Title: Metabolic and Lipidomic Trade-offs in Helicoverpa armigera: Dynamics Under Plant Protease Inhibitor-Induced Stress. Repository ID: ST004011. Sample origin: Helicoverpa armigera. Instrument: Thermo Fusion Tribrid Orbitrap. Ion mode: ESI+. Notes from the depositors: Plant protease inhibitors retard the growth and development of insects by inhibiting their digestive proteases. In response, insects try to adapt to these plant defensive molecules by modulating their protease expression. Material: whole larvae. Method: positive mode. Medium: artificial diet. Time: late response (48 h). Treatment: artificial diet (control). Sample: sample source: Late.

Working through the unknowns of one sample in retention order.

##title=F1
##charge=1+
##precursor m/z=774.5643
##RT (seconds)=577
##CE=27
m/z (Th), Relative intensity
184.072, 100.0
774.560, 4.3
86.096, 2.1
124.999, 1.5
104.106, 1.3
Likely the lipid PC 34:2;O (C42H80NO9P, [M+H]+). Confidence 0.86.
Peak formulas, by exact mass: 184.072: C5H15NO4P+; 774.560: C42H81NO9P+ precursor

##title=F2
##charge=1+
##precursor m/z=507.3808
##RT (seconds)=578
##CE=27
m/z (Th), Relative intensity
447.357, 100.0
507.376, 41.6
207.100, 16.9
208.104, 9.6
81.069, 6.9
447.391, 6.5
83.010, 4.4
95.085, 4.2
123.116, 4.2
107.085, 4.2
Likely formula C32H52O3 ([M+Na]+, ion C32H52NaO3+). Class: Prenol lipids. Confidence 0.79.
Peak formulas, by exact mass: 81.069: C6H9+; 83.010: C2H4NaO2+; 95.085: C7H11+; 107.085: C8H11+; 123.116: C9H15+; 207.100: C12H15O3+; 447.357: C30H48NaO+; 507.376: C32H52NaO3+ precursor

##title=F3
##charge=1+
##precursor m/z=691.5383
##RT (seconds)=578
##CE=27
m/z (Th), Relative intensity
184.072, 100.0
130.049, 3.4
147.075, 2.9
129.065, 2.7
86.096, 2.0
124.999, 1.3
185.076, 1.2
Likely formula C37H75N2O7P ([M+H]+, ion C37H76N2O7P+). Confidence 0.79.
Peak formulas, by exact mass: 184.072: C5H15NO4P+

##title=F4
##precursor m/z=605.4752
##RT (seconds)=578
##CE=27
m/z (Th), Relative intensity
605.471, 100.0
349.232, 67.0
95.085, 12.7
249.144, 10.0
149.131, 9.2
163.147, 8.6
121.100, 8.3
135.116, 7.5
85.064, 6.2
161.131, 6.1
Low-mass fragments fit 163.147 C12H19+, 161.131 C12H17+, 149.131 C11H17+, 135.116 C10H15+, 121.100 C9H13+, 95.085 C7H11+. The spectrum may be mixed.

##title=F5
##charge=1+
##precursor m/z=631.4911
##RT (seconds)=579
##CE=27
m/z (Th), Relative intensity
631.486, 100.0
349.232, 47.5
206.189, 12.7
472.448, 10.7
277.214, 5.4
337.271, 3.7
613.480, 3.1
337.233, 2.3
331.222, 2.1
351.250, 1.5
The ion is C39H67O6+. This scan alone may not settle the call.

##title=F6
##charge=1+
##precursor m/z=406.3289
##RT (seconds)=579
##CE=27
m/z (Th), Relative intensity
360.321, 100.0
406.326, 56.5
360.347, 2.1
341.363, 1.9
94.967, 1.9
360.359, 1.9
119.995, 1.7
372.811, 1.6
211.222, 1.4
Losses from the precursor: CH2O2 to 360.321.

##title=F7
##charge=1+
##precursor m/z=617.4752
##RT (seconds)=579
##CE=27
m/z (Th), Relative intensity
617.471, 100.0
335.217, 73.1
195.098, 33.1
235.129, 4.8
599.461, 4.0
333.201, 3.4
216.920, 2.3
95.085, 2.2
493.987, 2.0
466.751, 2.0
Likely formula C36H66O6 ([M+Na]+, ion C36H66NaO6+). Class: Fatty Acyls. Confidence 0.86.
Peak formulas, by exact mass: 195.098: C9H16NaO3+; 235.129: C12H20NaO3+; 333.201: C18H30NaO4+; 335.217: C18H32NaO4+; 599.461: C36H64NaO5+; 617.471: C36H66NaO6+ precursor

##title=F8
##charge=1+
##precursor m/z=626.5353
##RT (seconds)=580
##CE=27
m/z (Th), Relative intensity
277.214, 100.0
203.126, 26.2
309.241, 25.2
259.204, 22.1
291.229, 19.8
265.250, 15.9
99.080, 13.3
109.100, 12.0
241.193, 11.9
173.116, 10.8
Likely formula C37H68O6 ([M+NH4]+, ion C37H72NO6+). Confidence 0.82.
Peak formulas, by exact mass: 99.080: C6H11O+; 109.100: C8H13+; 173.116: C9H17O3+; 203.126: C10H19O4+; 241.193: C18H25+; 259.204: C18H27O+; 265.250: C18H33O+; 277.214: C18H29O2+; 291.229: C19H31O2+; 309.241: C19H33O3+

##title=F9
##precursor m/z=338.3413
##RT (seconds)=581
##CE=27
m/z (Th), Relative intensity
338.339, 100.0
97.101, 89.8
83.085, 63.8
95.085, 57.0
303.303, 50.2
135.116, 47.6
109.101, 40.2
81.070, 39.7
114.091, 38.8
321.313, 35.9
Likely formula C22H43NO ([M+H]+, ion C22H44NO+). Class: Fatty Acyls. Confidence 0.98.
Peak formulas, by exact mass: 81.070: C6H9+; 83.085: C6H11+; 95.085: C7H11+; 97.101: C7H13+; 109.101: C8H13+; 114.091: C6H12NO+; 135.116: C10H15+; 303.303: C22H39+; 321.313: C22H41O+; 338.339: C22H44NO+ precursor

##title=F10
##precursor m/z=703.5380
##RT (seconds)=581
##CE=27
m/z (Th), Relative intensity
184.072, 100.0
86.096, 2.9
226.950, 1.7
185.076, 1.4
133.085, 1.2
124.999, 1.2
Tentatively the lipid SM 33:2;O3 (C38H75N2O7P, [M+H]+). Confidence 0.62.
Peak formulas, by exact mass: 184.072: C5H15NO4P+

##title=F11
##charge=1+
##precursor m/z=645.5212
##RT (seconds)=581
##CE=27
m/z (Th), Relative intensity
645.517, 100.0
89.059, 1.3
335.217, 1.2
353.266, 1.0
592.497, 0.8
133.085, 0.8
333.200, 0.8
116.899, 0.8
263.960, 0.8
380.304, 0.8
Ion formula probably C39H69N2O5+. This ion alone may not settle the call.

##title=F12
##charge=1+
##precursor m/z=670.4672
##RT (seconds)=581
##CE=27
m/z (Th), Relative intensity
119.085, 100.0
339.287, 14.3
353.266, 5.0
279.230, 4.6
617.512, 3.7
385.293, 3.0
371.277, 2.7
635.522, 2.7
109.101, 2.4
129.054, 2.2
Ranked ion formulas (unconfirmed): C40H64NO7+ (score 0.81, explains 91%). Under C40H64NO7+: peaks explained: 353.266 C21H37O4+, 339.287 C21H39O3+, 279.230 C18H31O2+, 119.085 C9H11+.

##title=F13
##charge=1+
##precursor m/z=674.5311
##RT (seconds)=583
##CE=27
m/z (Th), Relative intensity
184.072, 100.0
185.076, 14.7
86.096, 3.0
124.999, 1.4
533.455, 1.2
Lipid SM 32:2;O2 (C37H73N2O6P, [M+H]+); chains and positions are not fixed. What was isolated is the M+1 isotope of that ion. Confidence 0.93.

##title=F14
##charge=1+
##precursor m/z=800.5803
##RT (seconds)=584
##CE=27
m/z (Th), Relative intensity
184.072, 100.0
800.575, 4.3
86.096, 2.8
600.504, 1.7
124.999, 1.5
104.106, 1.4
Tentatively the lipid PC 36:3;O (C44H82NO9P, [M+H]+). Confidence 0.64.
Peak formulas, by exact mass: 184.072: C5H15NO4P+; 800.575: C44H83NO9P+ precursor

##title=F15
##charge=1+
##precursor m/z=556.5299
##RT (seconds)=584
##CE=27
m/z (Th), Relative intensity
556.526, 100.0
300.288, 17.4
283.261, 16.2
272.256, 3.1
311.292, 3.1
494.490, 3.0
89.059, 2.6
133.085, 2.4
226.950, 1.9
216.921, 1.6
Ion formula probably C34H70NO4+. This scan alone may not settle the call. Confidence 0.72.
Peak formulas, by exact mass: 272.256: C16H34NO2+; 283.261: C18H35O2+; 300.288: C18H38NO2+; 311.292: C20H39O2+; 494.490: C32H64NO2+; 556.526: C34H70NO4+ precursor

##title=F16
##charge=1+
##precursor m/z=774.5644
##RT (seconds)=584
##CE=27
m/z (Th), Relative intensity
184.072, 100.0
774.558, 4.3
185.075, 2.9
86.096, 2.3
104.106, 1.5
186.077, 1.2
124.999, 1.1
Likely formula C42H80NO9P ([M+H]+, ion C42H81NO9P+). Class: Glycerophospholipids. Confidence 0.85.
Peak formulas, by exact mass: 184.072: C5H15NO4P+; 774.558: C42H81NO9P+ precursor

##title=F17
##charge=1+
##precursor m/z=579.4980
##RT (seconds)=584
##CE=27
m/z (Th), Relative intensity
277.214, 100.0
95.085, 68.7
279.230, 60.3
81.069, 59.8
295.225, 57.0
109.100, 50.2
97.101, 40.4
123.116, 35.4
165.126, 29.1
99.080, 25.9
Ion formula probably C36H67O5+. This ion alone may not settle the call. Confidence 0.71.
Peak formulas, by exact mass: 81.069: C6H9+; 95.085: C7H11+; 97.101: C7H13+; 99.080: C6H11O+; 109.100: C8H13+; 123.116: C9H15+; 165.126: C11H17O+; 277.214: C18H29O2+; 279.230: C18H31O2+; 295.225: C18H31O3+

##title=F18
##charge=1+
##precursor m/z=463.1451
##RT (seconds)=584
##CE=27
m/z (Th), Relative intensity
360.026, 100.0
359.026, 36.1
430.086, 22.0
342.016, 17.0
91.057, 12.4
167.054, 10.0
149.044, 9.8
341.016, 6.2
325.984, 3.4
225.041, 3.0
Reads as siloxane background ion. This scan alone may not settle the call. Confidence 0.93.

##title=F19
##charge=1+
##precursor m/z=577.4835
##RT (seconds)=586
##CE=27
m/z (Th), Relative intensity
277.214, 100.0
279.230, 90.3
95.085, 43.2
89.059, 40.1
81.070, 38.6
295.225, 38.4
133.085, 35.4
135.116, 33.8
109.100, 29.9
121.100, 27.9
Ion formula probably C36H65O5+. Confidence 0.88.
Peak formulas, by exact mass: 81.070: C6H9+; 95.085: C7H11+; 109.100: C8H13+; 121.100: C9H13+; 135.116: C10H15+; 277.214: C18H29O2+; 279.230: C18H31O2+; 295.225: C18H31O3+

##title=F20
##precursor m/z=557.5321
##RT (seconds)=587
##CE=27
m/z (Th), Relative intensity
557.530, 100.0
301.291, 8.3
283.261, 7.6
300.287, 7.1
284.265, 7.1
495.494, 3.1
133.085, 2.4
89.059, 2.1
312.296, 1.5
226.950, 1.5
Ion formula probably C34H70NO4+. What was isolated is the M+1 isotope of that ion.

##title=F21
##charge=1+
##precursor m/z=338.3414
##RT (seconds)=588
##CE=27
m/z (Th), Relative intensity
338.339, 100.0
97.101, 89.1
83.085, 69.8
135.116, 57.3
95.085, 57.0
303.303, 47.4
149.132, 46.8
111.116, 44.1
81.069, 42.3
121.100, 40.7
Likely formula C22H43NO ([M+H]+, ion C22H44NO+). Class: Fatty Acyls. Confidence 0.98.
Peak formulas, by exact mass: 81.069: C6H9+; 83.085: C6H11+; 95.085: C7H11+; 97.101: C7H13+; 111.116: C8H15+; 121.100: C9H13+; 135.116: C10H15+; 149.132: C11H17+; 303.303: C22H39+; 338.339: C22H44NO+ precursor

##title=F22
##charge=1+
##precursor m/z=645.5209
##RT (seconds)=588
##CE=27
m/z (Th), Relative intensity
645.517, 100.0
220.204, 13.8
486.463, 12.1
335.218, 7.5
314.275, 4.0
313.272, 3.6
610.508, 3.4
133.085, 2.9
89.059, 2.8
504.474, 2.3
Ion formula probably C39H69N2O5+. This ion alone may not settle the call. Confidence 0.87.
Peak formulas, by exact mass: 220.204: C15H26N+; 313.272: C19H37O3+; 486.463: C33H60NO+; 504.474: C33H62NO2+; 645.517: C39H69N2O5+ precursor

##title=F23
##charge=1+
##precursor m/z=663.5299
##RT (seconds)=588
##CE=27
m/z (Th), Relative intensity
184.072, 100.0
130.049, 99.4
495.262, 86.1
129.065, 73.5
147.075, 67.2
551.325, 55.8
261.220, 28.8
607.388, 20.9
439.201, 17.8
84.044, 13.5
Low-mass fragments fit 147.075 C5H11N2O3+, 130.049 C5H8NO3+, 129.065 C5H9N2O2+, 84.044 C4H6NO+.

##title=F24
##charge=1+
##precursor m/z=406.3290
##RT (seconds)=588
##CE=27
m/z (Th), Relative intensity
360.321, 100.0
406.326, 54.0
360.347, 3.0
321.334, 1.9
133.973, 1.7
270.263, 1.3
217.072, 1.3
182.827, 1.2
Ion formula probably C23H45NNaO3+. This scan alone may not settle the call. Confidence 0.80.
Peak formulas, by exact mass: 360.321: C22H43NNaO+; 406.326: C23H45NNaO3+ precursor
Ranked candidates for C23H45NO3 [M+Na]+: Serinolamide A, CCCCCCCCCCCCCC=CCCC(=O)N(C)C(CO)COC (0.20); 11-(dodecanoylamino)undecanoic acid, CCCCCCCCCCCC(=O)NCCCCCCCCCCC(=O)O (0.03); none of these (0.77)

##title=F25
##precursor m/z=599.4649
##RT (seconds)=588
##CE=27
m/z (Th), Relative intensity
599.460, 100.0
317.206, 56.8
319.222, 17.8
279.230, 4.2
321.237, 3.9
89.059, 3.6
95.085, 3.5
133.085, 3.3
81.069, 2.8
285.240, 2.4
Ion formula probably C36H64NaO5+. This ion alone may not settle the call. Confidence 0.82.
Peak formulas, by exact mass: 81.069: C6H9+; 95.085: C7H11+; 279.230: C18H31O2+; 285.240: C17H33O3+; 317.206: C18H30NaO3+; 319.222: C18H32NaO3+; 321.237: C18H34NaO3+; 599.460: C36H64NaO5+ precursor

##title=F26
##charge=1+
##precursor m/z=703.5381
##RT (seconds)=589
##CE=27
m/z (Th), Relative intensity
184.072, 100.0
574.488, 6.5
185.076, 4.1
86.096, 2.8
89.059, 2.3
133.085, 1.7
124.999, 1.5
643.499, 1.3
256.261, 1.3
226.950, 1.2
Tentatively the lipid SM 33:2;O3 (C38H75N2O7P, [M+H]+). Confidence 0.61.
Peak formulas, by exact mass: 184.072: C5H15NO4P+

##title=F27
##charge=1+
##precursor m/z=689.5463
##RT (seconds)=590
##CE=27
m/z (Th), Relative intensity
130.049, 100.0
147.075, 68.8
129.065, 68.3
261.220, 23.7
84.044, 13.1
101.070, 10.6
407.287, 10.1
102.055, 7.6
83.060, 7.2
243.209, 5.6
Likely formula C41H72N2O6 ([M+H]+, ion C41H73N2O6+). Class: Carboxylic acids and derivatives. Confidence 0.89.
Peak formulas, by exact mass: 83.060: C4H7N2+; 84.044: C4H6NO+; 101.070: C4H9N2O+; 102.055: C4H8NO2+; 129.065: C5H9N2O2+; 130.049: C5H8NO3+; 147.075: C5H11N2O3+; 243.209: C18H27+; 261.220: C18H29O+; 407.287: C23H39N2O4+
Ranked candidates for C41H72N2O6 [M+H]+: CCCCCCCCC=CCCCCCCCC(=O)OC(C)CCCC=CCC=CCCCCCCCC(=O)NC(CCC(N)=O)C(=O)O (in silico) (0.07); CCCCCC=CCC=CC(CCCCCCC(=O)NC(CCC(N)=O)C(=O)O)OC(=O)CCCCCCCC=CCCCCCCCC (in silico) (0.05); none of these (0.88)

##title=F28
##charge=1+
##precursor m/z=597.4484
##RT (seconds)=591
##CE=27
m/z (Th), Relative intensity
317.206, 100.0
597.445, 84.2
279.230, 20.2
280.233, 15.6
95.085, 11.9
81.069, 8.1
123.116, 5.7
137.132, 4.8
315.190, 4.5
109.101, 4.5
Low-mass fragments fit 123.116 C9H15+, 95.085 C7H11+, 81.069 C6H9+.

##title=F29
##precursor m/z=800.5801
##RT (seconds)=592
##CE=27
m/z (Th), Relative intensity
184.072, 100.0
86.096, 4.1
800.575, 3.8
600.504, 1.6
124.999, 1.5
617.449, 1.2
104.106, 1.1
Ion formula probably C44H83NO9P+. Class: Glycerophospholipids. Confidence 0.88.
Peak formulas, by exact mass: 86.096: C5H12N+; 184.072: C5H15NO4P+; 800.575: C44H83NO9P+ precursor

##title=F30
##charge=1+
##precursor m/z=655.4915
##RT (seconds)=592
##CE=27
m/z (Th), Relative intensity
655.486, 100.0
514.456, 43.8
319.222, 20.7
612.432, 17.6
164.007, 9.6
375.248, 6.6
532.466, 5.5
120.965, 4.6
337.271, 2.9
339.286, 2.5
Likely formula C39H68O6 ([M+Na]+, ion C39H68NaO6+). This scan alone may not settle the call. Confidence 0.72.
Peak formulas, by exact mass: 164.007: C6H5NaO4+•; 319.222: C18H32NaO3+; 339.286: C19H40NaO3+; 375.248: C21H36NaO4+; 612.432: C36H61NaO6+•; 655.486: C39H68NaO6+ precursor
